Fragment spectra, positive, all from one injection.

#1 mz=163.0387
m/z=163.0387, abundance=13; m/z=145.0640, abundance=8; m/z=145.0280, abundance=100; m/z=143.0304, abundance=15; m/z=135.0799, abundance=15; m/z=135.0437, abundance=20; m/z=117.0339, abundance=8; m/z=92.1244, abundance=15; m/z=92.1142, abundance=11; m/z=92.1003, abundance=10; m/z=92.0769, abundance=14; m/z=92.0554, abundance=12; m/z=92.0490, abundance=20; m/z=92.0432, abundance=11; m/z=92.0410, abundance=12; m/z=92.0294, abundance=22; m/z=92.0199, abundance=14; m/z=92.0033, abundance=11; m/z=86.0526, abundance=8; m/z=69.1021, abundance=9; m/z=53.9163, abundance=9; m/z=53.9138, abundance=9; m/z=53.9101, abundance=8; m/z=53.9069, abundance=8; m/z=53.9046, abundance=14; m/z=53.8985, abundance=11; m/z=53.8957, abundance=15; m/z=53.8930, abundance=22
Composition C9H7O3+; not identified further. Much of the strong signal is not assigned to this ion. Observed at 273 s.

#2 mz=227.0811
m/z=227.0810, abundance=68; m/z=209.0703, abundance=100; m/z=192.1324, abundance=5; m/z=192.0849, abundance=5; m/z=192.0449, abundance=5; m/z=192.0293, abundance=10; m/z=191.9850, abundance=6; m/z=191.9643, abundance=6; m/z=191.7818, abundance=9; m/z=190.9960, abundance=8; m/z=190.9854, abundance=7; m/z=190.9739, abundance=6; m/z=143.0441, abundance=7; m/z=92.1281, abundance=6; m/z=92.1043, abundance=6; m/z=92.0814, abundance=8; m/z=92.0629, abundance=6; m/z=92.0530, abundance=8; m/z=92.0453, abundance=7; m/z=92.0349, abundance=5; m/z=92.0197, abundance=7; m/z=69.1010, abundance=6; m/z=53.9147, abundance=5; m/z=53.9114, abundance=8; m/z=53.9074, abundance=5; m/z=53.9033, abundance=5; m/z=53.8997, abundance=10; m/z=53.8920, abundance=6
Ion formula probably C13H11N2O2+. Observed at 307 s.
Fragment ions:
  209.0703: C13H9N2O+ (loss of H2O)
  227.0810: C13H11N2O2+ (precursor)

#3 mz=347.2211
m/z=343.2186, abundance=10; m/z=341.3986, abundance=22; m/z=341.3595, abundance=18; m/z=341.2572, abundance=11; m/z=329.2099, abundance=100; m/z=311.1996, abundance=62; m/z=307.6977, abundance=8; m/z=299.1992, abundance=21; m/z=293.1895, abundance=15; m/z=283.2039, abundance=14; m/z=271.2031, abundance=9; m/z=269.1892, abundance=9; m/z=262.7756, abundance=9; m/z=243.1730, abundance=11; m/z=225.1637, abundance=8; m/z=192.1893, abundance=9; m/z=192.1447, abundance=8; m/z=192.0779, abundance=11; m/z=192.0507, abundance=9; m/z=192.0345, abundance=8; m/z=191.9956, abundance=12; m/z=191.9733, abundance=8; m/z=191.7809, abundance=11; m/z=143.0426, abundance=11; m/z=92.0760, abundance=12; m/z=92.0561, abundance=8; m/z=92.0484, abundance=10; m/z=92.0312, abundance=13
Ion C21H31O4+, likely [M+H]+ of C21H30O4; structure open. Observed at 422 s.
Fragment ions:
  192.0779: C11H12O3+•
  225.1637: C17H21+
  243.1730: C17H23O+
  269.1892: C19H25O+ (loss of C2H6O3)
  283.2039: C20H27O+ (loss of CH2O2 + H2O)
  293.1895: C21H25O+ (loss of 3 H2O)
  299.1992: C20H27O2+ (loss of CH4O2)
  311.1996: C21H27O2+ (loss of 2 H2O)
  329.2099: C21H29O3+ (loss of H2O)

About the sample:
Sample origin: Homo sapiens
MS platform: LTQ Orbitrap
Method: positive ionization, DDA, LTQ Orbitrap
Material: urine
Treatment: bilberry (Vaccinium myrtillus) supplement
Time: 120 min
Title: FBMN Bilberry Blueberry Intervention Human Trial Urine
